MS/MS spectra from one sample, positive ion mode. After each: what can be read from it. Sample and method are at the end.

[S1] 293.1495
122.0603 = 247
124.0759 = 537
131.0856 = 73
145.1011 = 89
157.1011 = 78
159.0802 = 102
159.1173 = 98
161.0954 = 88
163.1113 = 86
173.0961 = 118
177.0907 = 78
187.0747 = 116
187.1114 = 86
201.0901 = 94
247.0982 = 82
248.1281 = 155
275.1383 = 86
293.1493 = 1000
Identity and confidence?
Ion formula probably C15H21N2O4+. (p = 0.84). Retention 193 s.
Peaks: 122.0603 = C7H8NO+; 124.0759 = C7H10NO+; 131.0856 = C10H11+; 145.1011 = C11H13+; 157.1011 = C12H13+; 159.0802 = C11H11O+; 159.1173 = C12H15+; 163.1113 = C11H15O+; 173.0961 = C12H13O+; 177.0907 = C11H13O2+; 187.1114 = C13H15O+; 247.0982 = C14H15O4+ (CH6N2 lost); 248.1281 = C14H18NO3+ (CH3NO lost); 293.1493 = C15H21N2O4+ (precursor)

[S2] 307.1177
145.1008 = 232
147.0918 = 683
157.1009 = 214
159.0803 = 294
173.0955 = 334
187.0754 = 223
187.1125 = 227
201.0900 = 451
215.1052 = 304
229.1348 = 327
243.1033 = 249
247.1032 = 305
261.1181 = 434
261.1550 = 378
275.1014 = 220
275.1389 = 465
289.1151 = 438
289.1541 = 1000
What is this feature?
The ion is C16H19O6+. This scan alone may not settle the call. Retention 185 s.

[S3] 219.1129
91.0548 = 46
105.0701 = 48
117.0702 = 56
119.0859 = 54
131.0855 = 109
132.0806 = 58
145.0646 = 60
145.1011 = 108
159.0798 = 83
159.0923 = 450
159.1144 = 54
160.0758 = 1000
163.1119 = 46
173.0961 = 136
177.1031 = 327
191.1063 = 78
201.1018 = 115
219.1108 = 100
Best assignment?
[M+H]+ of C12H14N2O2; a weak lead is N-Acetylserotonin, CC(=O)NCCc1c[nH]c2ccc(O)cc12 or something close to it. Likely class: Indoles and derivatives. (p = 0.52). Retention 193 s.
Peaks: 91.0548 = C7H7+; 105.0701 = C8H9+; 117.0702 = C9H9+; 119.0859 = C9H11+; 131.0855 = C10H11+ (C2H4N2O2 lost); 132.0806 = C9H10N+ (C3H5NO2 lost); 145.0646 = C10H9O+ (C2H6N2O lost); 145.1011 = C11H13+ (CH2N2O2 lost); 159.0923 = C10H11N2+ (C2H4O2 lost); 160.0758 = C10H10NO+ (C2H5NO lost); 163.1119 = C11H15O+ (CN2O lost); 177.1031 = C10H13N2O+ (C2H2O lost)
Possible structures for C12H14N2O2 [M+H]+ (probability): N-Acetylserotonin, CC(=O)NCCc1c[nH]c2ccc(O)cc12 10%; N-[2-(2-oxo-1,3-dihydroindol-3-yl)ethyl]acetamide, CC(=O)NCCC1C(=O)Nc2ccccc21 9%; 1-acetyl-1,2,3,3a,8,8ahexahydropyrrolo[2,3-b]indol-3a-ol, CC(=O)N1CCC2(O)c3ccccc3NC12 4%; not listed 77%

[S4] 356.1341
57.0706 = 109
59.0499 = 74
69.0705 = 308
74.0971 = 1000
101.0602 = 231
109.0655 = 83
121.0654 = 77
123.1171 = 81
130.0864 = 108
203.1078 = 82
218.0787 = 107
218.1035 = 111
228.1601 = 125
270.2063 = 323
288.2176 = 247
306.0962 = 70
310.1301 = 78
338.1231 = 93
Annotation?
C16H22NO8+; most likely C16H21NO8 as [M+H]+. No structure assigned. (p = 0.75). Retention 185 s.
Peaks: 57.0706 = C4H9+; 59.0499 = C3H7O+; 69.0705 = C5H9+; 74.0971 = C4H12N+; 101.0602 = C5H9O2+; 109.0655 = C7H9O+; 121.0654 = C8H9O+; 123.1171 = C9H15+; 130.0864 = C6H12NO2+; 203.1078 = C13H15O2+; 218.1035 = C9H16NO5+; 310.1301 = C15H20NO6+ (CH2O2 lost)

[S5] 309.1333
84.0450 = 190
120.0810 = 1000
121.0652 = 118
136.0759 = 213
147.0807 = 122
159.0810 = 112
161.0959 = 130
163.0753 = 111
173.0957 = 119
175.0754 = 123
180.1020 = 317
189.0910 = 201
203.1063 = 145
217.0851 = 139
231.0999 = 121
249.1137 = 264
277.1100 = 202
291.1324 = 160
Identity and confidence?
Precursor loses C2H4O2 to 249.1137, C6H10O4 to 163.0753, C6H10O5 to 147.0807. Small ions: 136.0759 C8H10NO+, 121.0652 C8H9O+, 120.0810 C8H10N+, 84.0450 C4H6NO+. Possible markers: 136.0759 (tyrosine immonium), 120.0810 (phenylalanine immonium), 84.0450 (glutamate or glutamine fragment). Retention 190 s.

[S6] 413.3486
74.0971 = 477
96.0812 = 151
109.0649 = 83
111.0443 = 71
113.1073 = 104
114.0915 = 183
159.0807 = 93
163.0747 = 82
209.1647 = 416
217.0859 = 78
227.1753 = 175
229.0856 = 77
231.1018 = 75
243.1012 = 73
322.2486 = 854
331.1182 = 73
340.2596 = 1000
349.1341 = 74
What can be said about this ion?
Small ions: 114.0915 C6H12NO+, 113.1073 C6H13N2+, 111.0443 C6H7O2+, 109.0649 C7H9O+, 96.0812 C6H10N+, 74.0971 C4H12N+. Retention 183 s.

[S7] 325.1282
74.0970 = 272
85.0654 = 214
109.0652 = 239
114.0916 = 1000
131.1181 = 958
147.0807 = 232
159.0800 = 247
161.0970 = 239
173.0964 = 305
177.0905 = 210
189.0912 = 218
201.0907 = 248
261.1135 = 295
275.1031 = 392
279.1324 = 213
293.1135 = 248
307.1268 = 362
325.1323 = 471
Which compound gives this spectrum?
C16H21O7+; most likely C16H20O7 as [M+H]+. No structure assigned. (p = 0.82). Retention 180 s.
Peaks: 85.0654 = C5H9O+; 109.0652 = C7H9O+; 147.0807 = C10H11O+; 159.0800 = C11H11O+; 161.0970 = C11H13O+; 173.0964 = C12H13O+; 177.0905 = C11H13O2+; 189.0912 = C12H13O2+; 201.0907 = C13H13O2+; 261.1135 = C15H17O4+ (CH2O2 + H2O lost); 325.1323 = C16H21O7+ (precursor)

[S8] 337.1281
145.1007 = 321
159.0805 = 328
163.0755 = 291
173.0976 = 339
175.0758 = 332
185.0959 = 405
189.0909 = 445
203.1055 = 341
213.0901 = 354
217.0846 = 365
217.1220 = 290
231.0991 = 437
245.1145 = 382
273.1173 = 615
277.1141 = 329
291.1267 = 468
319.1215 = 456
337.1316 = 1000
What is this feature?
The ion is C17H21O7+. This scan alone may not settle the call. Retention 200 s.

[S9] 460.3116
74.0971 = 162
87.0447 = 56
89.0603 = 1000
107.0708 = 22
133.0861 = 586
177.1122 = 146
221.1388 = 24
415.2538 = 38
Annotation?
Ion formula probably C20H46NO10+. (p = 0.57). Retention 185 s.
Peaks: 87.0447 = C4H7O2+; 89.0603 = C4H9O2+; 133.0861 = C6H13O3+; 177.1122 = C8H17O4+
Possible structures for C20H42O10 [M+NH4]+ (probability): CC(C)(C)OOCCOCCOCCOCCOCCOCCOCCOCCO (in silico) 10%; PEG-10EO, CCOCCOCCOCCOCCOCCOCCOCCOCCOCCO 4%; not listed 86%

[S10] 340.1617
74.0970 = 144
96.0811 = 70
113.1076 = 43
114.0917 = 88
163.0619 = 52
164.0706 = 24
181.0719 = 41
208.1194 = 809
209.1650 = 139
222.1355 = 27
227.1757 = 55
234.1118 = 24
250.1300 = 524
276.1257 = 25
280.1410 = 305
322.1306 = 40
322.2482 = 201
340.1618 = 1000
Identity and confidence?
Ranked ion formulas (unconfirmed): C14H22N5O5+ (77% of fragment height). Precursor loses C2H4O2 to 280.1410, C5H8O4 to 208.1194. Small ions: 114.0917 C6H12NO+, 113.1076 C6H13N2+, 96.0811 C6H10N+, 74.0970 C4H12N+. Retention 184 s.

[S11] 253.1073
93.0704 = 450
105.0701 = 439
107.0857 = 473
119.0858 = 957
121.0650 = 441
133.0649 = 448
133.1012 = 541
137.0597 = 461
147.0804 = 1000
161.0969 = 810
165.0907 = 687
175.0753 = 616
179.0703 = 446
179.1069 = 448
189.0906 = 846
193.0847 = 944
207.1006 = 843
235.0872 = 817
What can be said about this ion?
Precursor loses C2H2O3 to 179.1069, C5H8O4 to 121.0650. Small ions: 133.1012 C10H13+, 133.0649 C9H9O+, 121.0650 C8H9O+, 119.0858 C9H11+, 107.0857 C8H11+, 105.0701 C8H9+, 93.0704 C7H9+. Retention 189 s.

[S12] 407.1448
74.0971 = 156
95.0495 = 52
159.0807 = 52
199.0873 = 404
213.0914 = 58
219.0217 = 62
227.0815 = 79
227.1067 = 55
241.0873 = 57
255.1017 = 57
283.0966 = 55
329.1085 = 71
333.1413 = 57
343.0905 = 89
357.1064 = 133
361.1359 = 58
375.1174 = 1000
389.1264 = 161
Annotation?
Ion formula probably C19H23N2O8+. This ion alone may not settle the call. Retention 187 s.

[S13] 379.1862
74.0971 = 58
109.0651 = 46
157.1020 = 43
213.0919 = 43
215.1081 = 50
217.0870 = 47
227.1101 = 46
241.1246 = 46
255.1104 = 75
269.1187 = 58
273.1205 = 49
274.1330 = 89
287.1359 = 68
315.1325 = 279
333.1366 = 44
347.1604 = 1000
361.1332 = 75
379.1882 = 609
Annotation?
Precursor loses CH4O to 347.1604. Small ions: 74.0971 C4H12N+. Retention 185 s.

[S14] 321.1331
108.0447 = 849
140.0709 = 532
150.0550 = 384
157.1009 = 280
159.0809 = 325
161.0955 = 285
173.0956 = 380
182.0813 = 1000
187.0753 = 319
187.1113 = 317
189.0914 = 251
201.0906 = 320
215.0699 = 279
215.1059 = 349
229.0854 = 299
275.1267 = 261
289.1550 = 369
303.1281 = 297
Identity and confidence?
Precursor loses C5H8O4 to 189.0914, C6H10O5 to 159.0809. Small ions: 150.0550 C8H8NO2+, 140.0709 C7H10NO2+, 108.0447 C6H6NO+. Retention 192 s.

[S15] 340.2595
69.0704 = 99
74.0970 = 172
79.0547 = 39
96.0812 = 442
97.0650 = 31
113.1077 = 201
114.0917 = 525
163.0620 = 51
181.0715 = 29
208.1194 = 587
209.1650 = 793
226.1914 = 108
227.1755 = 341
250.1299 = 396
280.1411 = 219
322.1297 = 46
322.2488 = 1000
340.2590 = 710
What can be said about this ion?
C18H34N3O3+; most likely C18H33N3O3 as [M+H]+. No structure assigned. (p = 0.79). Retention 183 s.
Peaks: 69.0704 = C5H9+; 74.0970 = C4H12N+; 96.0812 = C6H10N+; 113.1077 = C6H13N2+; 114.0917 = C6H12NO+; 209.1650 = C12H21N2O+; 226.1914 = C12H24N3O+; 227.1755 = C12H23N2O2+; 340.2590 = C18H34N3O3+ (precursor)
Possible structures (probability): O=C1CCCCCNC(=O)CCCCCNC(=O)CCCCCN1 as [M+H]+ 19%; 6-[6-(6-aminohexanoylamino)hexanoylamino]hexanoic acid, NCCCCCC(=O)NCCCCCC(=O)NCCCCCC(=O)O as [M+H-H2O]+ 12%; not listed 69%

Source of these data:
Source given for the study: environmental samples
Mass spectrometer: Q Exactive HF
Preparation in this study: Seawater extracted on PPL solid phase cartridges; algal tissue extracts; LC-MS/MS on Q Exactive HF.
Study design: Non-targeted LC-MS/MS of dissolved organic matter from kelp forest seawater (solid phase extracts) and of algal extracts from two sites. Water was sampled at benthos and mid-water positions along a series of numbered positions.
Extract: PPL solid phase extraction
Water position: Mid_water
Setting: kelp forest site 2
Material: seawater dissolved organic matter
Data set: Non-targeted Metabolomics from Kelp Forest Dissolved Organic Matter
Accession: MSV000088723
